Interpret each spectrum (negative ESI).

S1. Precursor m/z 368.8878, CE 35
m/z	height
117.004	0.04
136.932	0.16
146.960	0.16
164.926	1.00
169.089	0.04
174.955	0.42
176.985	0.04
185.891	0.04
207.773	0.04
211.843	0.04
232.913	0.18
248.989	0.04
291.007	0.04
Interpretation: Likely inorganic or metal-containing ion. (p = 0.80) The spectrum may be mixed. Retention time: 13.4 min.

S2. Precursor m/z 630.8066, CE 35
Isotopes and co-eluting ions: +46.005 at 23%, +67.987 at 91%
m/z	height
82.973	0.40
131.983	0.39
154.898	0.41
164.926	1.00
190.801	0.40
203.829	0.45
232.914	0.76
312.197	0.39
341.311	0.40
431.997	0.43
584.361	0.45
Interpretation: Likely inorganic or metal-containing ion. (p = 0.65). Retention time: 13.7 min.

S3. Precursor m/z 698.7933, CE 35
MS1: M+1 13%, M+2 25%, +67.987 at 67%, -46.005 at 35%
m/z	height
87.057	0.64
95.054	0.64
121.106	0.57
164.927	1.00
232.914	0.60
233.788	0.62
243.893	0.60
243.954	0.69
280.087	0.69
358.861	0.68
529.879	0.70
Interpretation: Likely inorganic or metal-containing ion. (p = 0.65). Retention time: 13.8 min.

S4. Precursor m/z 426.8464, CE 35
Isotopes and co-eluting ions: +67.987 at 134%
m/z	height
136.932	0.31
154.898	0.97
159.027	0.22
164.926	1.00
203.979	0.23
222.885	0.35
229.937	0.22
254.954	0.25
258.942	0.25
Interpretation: Likely inorganic or metal-containing ion. (p = 0.65). Retention time: 14.0 min.

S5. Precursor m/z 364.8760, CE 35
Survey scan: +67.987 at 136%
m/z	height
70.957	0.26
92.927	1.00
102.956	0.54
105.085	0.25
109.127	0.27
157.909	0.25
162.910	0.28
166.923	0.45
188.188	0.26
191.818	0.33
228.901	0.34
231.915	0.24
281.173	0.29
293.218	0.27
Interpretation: Likely inorganic or metal-containing ion. (p = 0.65). Retention time: 14.3 min.

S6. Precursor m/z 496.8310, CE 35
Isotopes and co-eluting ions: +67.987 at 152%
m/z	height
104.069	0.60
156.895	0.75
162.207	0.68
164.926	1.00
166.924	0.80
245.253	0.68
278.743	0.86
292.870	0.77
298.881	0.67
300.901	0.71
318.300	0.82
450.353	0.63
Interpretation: Likely inorganic or metal-containing ion. (p = 0.65). Retention time: 14.5 min.

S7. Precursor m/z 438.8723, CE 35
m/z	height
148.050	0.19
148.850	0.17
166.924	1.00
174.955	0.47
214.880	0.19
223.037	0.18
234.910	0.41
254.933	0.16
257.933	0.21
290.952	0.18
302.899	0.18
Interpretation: Likely inorganic or metal-containing ion. A better scan would help confirm this. (p = 0.77) The spectrum may be mixed. Retention time: 14.9 min.

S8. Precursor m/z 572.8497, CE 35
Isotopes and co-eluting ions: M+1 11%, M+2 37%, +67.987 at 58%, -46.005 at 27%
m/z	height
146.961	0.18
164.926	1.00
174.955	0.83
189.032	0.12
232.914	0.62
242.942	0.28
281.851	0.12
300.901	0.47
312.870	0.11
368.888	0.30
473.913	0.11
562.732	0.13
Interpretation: Likely inorganic or metal-containing ion. (p = 0.80). Retention time: 15.0 min.

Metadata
Organism: Homo sapiens
MS platform: Obitrap ID-X Tribrid
Clinical group: deceased body donor
Material: tibial bone
Method: HILIC, negative ESI, metabolomics
Time: 2-10 days (fresh, pre-placement)
Decomposition stage: Fresh
Dataset: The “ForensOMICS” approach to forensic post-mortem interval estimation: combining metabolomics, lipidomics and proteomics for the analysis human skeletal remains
